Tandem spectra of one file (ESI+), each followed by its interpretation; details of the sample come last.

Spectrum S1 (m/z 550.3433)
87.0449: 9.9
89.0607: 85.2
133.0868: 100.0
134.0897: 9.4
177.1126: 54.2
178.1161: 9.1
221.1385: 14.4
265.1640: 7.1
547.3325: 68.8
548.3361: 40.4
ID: The ion is C23H52NO13+. A better scan would help confirm this. It comes off at 2.9 min.

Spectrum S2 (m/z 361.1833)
129.1025: 6.2 [C6H13N2O+]
141.0907: 6.5 [C8H13O2+]
169.0742: 6.7 [C9H10N2Na+]
247.0334: 7.3
303.1417: 68.6 [C13H20N4NaO3+ loss of C3H6O]
305.1567: 33.1 [C13H22N4NaO3+ loss of C3H4O]
342.1856: 15.5
343.1870: 6.5
359.2102: 10.8
361.1823: 100.0 [precursor]
ID: [M+Na]+ of C16H26N4O4; best candidate, uncertain: Torbafylline, CCOCn1cnc2c1c(=O)n(CCCCC(C)(C)O)c(=O)n2C. It comes off at 2.4 min.

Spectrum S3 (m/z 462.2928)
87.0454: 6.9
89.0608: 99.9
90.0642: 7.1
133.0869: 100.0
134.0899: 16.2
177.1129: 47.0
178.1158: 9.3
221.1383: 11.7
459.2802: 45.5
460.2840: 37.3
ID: Best ion formula, uncertain: C19H44NO11+. A better scan would help confirm this. It comes off at 2.7 min.

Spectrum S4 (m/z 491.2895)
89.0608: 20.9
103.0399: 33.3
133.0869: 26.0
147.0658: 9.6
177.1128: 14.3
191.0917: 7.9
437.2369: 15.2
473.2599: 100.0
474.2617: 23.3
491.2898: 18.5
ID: Best ion formula, uncertain: C28H44O5P+. The call may need more than this one scan. It comes off at 2.8 min.

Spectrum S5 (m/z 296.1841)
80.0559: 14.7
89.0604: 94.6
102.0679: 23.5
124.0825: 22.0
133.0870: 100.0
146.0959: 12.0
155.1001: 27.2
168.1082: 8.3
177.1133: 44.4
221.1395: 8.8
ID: Small ions: 146.0959 C10H12N+, 89.0604 C4H9O2+. Formula: undetermined. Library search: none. It comes off at 3.0 min.

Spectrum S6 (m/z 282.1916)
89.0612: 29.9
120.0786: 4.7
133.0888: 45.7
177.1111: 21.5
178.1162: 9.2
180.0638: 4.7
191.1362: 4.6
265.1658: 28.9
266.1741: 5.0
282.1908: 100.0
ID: The ion is C12H28NO6+. A better scan would help confirm this. It comes off at 2.4 min.

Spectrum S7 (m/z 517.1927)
169.0533: 6.8 [C5H13O4S+]
204.1001: 6.4
222.1731: 6.4
235.0893: 8.0
320.9669: 6.0
401.2095: 6.2
432.2783: 11.4
437.2355: 100.0 [C18H38NaO10+ loss of SO3]
438.2497: 12.0
453.7264: 6.6
ID: Best ion formula, uncertain: C18H38NaO13S+. Another ion of the same compound would help confirm this. It comes off at 2.5 min.

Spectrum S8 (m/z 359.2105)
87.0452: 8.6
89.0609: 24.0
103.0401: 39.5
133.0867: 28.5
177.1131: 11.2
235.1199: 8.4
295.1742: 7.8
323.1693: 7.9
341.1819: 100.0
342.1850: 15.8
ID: Probably not a sample metabolite as such: magnesium adduct ion, MgC17H35O4S+. It comes off at 2.4 min.

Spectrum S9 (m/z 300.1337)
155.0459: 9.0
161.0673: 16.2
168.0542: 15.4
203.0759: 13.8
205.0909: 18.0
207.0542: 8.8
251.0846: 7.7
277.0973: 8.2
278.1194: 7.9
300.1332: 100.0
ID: Best ion formula, uncertain: C11H19ClN7O+. A better scan would help confirm this. It comes off at 2.9 min.

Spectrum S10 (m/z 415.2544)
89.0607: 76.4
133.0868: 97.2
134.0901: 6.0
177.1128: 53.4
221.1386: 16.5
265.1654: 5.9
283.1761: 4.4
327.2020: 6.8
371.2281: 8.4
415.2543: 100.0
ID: The ion is C18H39O10+. A better scan would help confirm this. It comes off at 2.6 min.

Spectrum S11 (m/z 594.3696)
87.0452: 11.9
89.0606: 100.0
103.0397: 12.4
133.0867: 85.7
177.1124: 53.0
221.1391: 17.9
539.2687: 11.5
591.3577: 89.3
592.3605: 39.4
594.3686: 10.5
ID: Best ion formula, uncertain: C25H56NO14+. A better scan would help confirm this. It comes off at 2.9 min.

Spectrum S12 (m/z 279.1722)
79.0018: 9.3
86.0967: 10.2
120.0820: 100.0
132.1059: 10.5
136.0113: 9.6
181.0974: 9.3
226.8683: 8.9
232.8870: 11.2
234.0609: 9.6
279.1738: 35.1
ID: The ion is C15H23N2O3+. A better scan would help confirm this. It comes off at 2.6 min.

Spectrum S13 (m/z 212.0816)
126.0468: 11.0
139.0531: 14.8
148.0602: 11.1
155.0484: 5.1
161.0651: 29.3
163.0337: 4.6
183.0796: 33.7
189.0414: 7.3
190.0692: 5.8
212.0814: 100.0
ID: Best ion formula, uncertain: C12H10N3O+. A better scan would help confirm this. It comes off at 2.5 min.

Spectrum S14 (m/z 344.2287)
89.0609: 34.7
133.0869: 36.8
177.1129: 15.3 [C8H17O4+ from *CCOCCOCCOCCO]
327.2018: 100.0 [C14H31O8+ loss of NH3]
328.2048: 14.7
344.2288: 7.5 [precursor]
ID: Likely heptaethylene glycol, OCCOCCOCCOCCOCCOCCOCCO (C14H30O8, [M+NH4]+). Class: Organooxygen compounds. A better scan would help confirm this. It comes off at 2.4 min.
Structure candidates for C14H30O8 [M+NH4]+, most likely first: heptaethylene glycol, OCCOCCOCCOCCOCCOCCOCCO, p=89%; not listed, p=11%

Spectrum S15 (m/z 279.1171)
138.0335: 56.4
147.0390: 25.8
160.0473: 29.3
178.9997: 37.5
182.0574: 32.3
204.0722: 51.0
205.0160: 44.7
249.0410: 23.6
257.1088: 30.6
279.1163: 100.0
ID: Formula: undetermined. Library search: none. It comes off at 2.8 min.

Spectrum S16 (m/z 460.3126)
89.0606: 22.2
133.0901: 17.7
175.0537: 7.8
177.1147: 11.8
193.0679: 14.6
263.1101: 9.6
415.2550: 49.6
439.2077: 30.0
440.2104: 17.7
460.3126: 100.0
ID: Losses from the precursor: C2H7N to 415.2550. Formula: undetermined. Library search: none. It comes off at 2.6 min.

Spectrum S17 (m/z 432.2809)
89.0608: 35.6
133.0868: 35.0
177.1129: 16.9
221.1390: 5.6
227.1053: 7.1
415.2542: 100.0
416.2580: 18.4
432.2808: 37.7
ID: The ion is C18H42NO10+. Another ion of the same compound would help confirm this. It comes off at 2.6 min.

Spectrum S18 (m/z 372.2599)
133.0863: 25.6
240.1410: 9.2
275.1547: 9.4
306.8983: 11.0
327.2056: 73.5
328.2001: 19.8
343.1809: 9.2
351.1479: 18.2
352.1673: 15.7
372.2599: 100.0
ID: Formula: undetermined. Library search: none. It comes off at 2.4 min.

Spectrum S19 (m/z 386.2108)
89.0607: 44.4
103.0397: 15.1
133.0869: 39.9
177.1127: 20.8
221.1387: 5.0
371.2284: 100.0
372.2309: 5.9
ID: Probably not a sample metabolite as such: magnesium adduct ion, MgC13H34N2O9+. A better scan would help confirm this. It comes off at 2.5 min.

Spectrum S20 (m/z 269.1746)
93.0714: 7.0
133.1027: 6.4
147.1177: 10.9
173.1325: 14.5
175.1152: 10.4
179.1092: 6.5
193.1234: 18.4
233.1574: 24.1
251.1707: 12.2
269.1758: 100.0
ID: The ion is C15H25O4+. It comes off at 2.5 min.

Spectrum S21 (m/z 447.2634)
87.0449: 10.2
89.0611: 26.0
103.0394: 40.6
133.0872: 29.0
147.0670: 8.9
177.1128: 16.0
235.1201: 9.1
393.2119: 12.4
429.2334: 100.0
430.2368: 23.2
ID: Small ions: 103.0394 C4H7O3+, 87.0449 C4H7O2+. Formula: undetermined. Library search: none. It comes off at 2.6 min.

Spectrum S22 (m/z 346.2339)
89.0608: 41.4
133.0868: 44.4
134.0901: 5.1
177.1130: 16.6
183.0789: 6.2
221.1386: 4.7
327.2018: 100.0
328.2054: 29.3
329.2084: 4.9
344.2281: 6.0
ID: Best ion formula, uncertain: C14H34NO8+. What was isolated is the M+2 isotope of that ion. It comes off at 2.4 min.

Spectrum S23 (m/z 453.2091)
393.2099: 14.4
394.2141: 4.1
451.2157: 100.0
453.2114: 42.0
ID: Best ion formula, uncertain: C18H38KO10+. Another ion of the same compound would help confirm this. Much of the strong signal is not assigned to this ion. It comes off at 2.6 min.

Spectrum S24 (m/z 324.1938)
87.0431: 10.9 [C4H7O2+]
135.0892: 4.5
163.0893: 13.3
181.0979: 100.0 [C9H13N2O2+]
182.0976: 10.4
246.1635: 4.7
309.1938: 4.0
324.1920: 14.6 [precursor]
ID: Best ion formula, uncertain: C16H26N3O4+. A better scan would help confirm this. It comes off at 2.7 min.

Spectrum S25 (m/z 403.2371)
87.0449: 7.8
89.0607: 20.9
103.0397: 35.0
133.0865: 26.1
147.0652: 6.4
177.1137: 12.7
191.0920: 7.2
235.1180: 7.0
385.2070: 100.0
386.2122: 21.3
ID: Probably not a sample metabolite as such: magnesium adduct ion, MgC14H36N4O6Na+. It comes off at 2.5 min.

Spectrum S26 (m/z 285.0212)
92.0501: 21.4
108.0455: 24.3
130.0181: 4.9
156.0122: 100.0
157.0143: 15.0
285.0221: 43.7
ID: Likely Sulfachloropyridazine, Nc1ccc(S(=O)(=O)Nc2ccc(Cl)nn2)cc1 (C10H9ClN4O2S, [M+H]+). It comes off at 2.8 min.

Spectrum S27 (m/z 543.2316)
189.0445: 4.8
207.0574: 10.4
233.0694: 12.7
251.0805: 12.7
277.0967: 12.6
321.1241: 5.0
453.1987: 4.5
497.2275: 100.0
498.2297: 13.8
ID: Losses from the precursor: CH2O2 to 497.2275. Tentative formulas, best first: C32H35N2O4S+ (score 0.33, explains 94%). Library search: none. It comes off at 2.7 min.

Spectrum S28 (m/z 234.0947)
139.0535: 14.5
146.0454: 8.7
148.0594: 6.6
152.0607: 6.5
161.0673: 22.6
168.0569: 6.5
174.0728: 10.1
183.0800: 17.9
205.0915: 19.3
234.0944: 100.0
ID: Losses from the precursor: C2H4O2 to 174.0728. Formula: undetermined. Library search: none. It comes off at 2.7 min.

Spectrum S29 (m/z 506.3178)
89.0603: 97.0 [C4H9O2+]
103.0400: 18.7
133.0864: 100.0
177.1136: 45.7 [C11H15NO+•]
221.1380: 13.6 [C10H21O5+]
451.2160: 14.4
487.2389: 18.7
503.3075: 49.3
504.2694: 22.8
504.3101: 25.0
ID: Best ion formula, uncertain: C21H48NO12+. A better scan would help confirm this. It comes off at 2.8 min.

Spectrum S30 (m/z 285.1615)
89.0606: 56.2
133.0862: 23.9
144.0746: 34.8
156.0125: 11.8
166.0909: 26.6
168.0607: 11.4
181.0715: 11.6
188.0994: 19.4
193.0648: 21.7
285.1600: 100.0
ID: Best ion formula, uncertain: C17H21N2O2+. A better scan would help confirm this. It comes off at 2.9 min.

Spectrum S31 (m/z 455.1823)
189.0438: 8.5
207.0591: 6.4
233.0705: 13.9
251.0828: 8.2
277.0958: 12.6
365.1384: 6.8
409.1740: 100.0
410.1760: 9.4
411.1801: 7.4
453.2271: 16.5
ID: Reads as metal adduct ion. It comes off at 2.5 min.

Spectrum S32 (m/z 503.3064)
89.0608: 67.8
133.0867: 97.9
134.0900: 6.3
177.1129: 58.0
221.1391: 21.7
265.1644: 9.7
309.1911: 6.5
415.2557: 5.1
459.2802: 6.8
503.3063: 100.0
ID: The ion is C22H47O12+. A better scan would help confirm this. It comes off at 2.8 min.

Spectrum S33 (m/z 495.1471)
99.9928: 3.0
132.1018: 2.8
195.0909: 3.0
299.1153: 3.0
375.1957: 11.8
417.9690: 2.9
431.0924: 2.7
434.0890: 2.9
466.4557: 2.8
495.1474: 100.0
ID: Formula: undetermined. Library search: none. It comes off at 2.3 min.

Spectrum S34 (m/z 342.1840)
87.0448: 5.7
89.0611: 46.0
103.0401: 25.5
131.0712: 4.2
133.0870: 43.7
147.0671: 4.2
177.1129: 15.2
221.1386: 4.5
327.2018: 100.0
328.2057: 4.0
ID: Probably not a sample metabolite as such: magnesium adduct ion, MgC18H28N3S+. It comes off at 2.4 min.

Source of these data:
Sample origin: Homo sapiens
Mass spectrometer: maXis impact HD
Material: stool (fecal swab)
Method: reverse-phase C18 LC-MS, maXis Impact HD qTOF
Extract: 90% ethanol-water
Dataset: American Gut Phase 1 - Metabolomics
Repository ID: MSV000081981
